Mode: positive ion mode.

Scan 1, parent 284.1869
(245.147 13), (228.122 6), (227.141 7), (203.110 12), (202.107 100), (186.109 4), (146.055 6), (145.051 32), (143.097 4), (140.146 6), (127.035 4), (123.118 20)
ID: Ion formula probably C15H26NO4+. A better scan would help confirm this. Retention 3.6 min.

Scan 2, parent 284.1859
(284.183 6), (282.274 4), (275.082 6), (247.138 6), (245.150 17), (245.074 4), (235.089 5), (228.121 9), (227.140 20), (223.097 9), (203.110 9), (202.108 100) "C9H16NO4+ (loss of C6H10)", (186.108 8), (184.093 6), (169.091 4), (156.100 6), (151.036 4), (146.055 5), (145.050 31) "C6H9O4+", (143.090 9), (123.116 17) "C9H15+"
ID: Ion formula probably C15H26NO4+. Retention 3.6 min.

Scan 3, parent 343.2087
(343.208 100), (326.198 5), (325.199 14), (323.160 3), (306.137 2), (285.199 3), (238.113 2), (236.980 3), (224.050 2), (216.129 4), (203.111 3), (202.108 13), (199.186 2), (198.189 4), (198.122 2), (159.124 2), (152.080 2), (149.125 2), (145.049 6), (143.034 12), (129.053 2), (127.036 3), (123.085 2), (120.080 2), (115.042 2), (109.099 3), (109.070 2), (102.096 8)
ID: Precursor loses H2O to 325.199. Fragments with one fitting formula: 159.124 C6H15N4O+. Retention 3.7 min.

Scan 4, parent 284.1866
(284.185 6) "C15H26NO4+ (precursor)", (245.150 10), (230.091 4), (228.140 4), (228.122 5) "C11H18NO4+ (loss of C4H8)", (227.135 5), (203.109 14), (202.108 100) "C9H16NO4+ (loss of C6H10)", (186.105 5), (185.103 7), (145.050 29) "C6H9O4+", (127.035 5), (123.117 16) "C9H15+"
ID: Ion formula probably C15H26NO4+. A better scan would help confirm this. Retention 3.7 min.

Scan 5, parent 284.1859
(245.152 5), (227.142 8), (203.110 15), (202.108 100) "C9H16NO4+ (loss of C6H10)", (145.050 20) "C6H9O4+", (126.051 5), (123.118 13) "C9H15+"
ID: The ion is C15H26NO4+. A better scan would help confirm this. Retention 3.7 min.

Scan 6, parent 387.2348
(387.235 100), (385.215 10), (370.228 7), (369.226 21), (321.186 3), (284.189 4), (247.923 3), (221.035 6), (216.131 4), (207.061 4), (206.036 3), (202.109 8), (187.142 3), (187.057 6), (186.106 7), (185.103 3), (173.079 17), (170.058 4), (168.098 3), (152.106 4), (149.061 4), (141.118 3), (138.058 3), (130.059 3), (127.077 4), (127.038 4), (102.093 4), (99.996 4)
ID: The ion is C18H36NaO7+. A better scan would help confirm this. Retention 3.7 min.

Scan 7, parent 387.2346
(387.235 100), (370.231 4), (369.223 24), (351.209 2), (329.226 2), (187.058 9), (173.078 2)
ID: The ion is C18H36NaO7+. A better scan would help confirm this. Retention 3.8 min.

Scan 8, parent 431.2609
(431.260 100) "C20H40NaO8+ (precursor)", (414.253 13), (413.250 53) "C20H38NaO7+ (loss of H2O)", (373.256 3) "C18H38NaO6+ (loss of C2H2O2)", (231.083 9) "C8H16NaO6+", (217.104 16) "C8H18NaO5+"
ID: C20H40NaO8+; most likely C20H40O8 as [M+Na]+. No structure assigned. A better scan would help confirm this. Retention 3.8 min.

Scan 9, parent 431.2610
(431.261 100) "C20H40NaO8+ (precursor)", (414.253 16), (413.250 70) "C20H38NaO7+ (loss of H2O)", (395.241 7), (373.255 4) "C18H38NaO6+ (loss of C2H2O2)", (231.084 17) "C8H16NaO6+", (217.105 6) "C8H18NaO5+"
ID: C20H40NaO8+; most likely C20H40O8 as [M+Na]+. No structure assigned. A better scan would help confirm this. Retention 3.8 min.

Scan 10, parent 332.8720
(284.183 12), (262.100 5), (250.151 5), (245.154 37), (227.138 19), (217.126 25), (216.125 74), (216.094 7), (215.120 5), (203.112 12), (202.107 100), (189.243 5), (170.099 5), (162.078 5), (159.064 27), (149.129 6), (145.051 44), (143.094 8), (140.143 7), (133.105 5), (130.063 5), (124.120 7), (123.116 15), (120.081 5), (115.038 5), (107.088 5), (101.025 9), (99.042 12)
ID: Fragments with one fitting formula: 120.081 C8H10N+, 101.025 C4H5O3+. Retention 3.9 min.

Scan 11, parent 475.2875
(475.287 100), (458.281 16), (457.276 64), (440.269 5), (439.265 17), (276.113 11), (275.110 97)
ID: Candidate ion formulas, none certain: C29H36FN4O+, score 0.78. Top candidate: [M+H]+ of C29H35FN4O. Retention 3.9 min.

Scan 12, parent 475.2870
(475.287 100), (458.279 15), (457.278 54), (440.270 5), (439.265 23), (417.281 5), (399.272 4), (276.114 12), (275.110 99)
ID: Candidate ion formulas, none certain: C29H36FN4O+, score 0.78. Top candidate: [M+H]+ of C29H35FN4O. Precursor loses H2O to 457.278. Retention 3.9 min.

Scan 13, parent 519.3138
(519.316 100), (502.304 9), (501.306 35) "C24H46NaO9+ (loss of H2O)", (484.294 6), (483.294 11), (461.312 4), (320.139 12), (319.136 80) "C12H24NaO8+", (261.130 5) "C10H22NaO6+"
ID: Ion formula probably C24H48NaO10+. The call may need more than this one scan. Retention 4.0 min.
Possible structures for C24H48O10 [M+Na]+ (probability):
- CCCCCCCCOCCOCCOCCOCCOCCOCCOCCOCC(=O)O (31%)
- something else (69%)

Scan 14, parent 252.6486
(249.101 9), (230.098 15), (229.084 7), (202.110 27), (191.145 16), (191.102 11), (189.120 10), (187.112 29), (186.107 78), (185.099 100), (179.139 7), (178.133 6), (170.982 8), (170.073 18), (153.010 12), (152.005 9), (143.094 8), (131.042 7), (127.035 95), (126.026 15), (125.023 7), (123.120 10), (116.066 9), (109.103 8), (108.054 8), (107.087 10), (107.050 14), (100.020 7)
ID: No annotation. Retention 4.1 min.

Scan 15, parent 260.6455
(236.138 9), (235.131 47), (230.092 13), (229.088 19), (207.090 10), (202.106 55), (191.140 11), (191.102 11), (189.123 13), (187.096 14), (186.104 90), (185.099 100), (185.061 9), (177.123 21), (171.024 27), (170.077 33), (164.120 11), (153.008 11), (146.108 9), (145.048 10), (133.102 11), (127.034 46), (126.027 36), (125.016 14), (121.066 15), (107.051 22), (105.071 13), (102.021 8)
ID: No annotation. Retention 4.1 min.

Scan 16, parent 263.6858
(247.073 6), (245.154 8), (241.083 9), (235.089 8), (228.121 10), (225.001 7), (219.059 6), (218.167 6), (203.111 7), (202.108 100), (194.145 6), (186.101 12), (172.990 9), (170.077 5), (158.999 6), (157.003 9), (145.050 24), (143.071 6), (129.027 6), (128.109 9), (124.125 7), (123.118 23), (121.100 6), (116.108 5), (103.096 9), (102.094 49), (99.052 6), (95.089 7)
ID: No annotation. Retention 4.2 min.

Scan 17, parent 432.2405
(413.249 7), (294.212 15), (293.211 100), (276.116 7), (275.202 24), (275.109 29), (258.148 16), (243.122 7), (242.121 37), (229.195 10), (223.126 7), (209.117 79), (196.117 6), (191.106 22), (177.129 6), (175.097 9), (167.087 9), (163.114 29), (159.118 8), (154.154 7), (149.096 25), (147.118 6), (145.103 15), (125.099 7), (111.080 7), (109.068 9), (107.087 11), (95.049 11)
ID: Fragments with one fitting formula: 167.087 C13H11+, 159.118 C12H15+, 147.118 C11H15+. Retention 4.2 min.

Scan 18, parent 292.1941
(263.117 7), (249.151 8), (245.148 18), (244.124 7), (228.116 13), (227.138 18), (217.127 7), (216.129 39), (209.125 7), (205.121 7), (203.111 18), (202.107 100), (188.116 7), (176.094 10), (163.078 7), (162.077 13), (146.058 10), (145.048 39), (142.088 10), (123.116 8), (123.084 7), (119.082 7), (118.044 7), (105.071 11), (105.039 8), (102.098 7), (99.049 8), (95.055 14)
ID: Fragments with one fitting formula: 142.088 C7H12NO2+. Retention 4.3 min.

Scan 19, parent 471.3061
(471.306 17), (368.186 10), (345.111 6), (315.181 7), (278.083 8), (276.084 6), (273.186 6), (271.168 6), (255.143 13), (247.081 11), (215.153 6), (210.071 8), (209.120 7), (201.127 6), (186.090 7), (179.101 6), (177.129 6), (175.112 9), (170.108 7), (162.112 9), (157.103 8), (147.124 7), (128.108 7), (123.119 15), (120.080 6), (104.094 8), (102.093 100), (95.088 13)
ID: Candidate ion formulas, none certain: C24H43N2O7+, score 0.13. Fragments with one fitting formula: 157.103 C12H13+, 147.124 C5H15N4O+, 102.093 C5H12NO+. Retention 4.4 min.

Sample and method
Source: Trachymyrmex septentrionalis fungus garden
Mass spectrometer: maXis
This injection: material: fungus garden; method: C18 reversed phase, ESI positive, maXis Q-TOF; extract: dichloromethane:methanol 2:1
Study: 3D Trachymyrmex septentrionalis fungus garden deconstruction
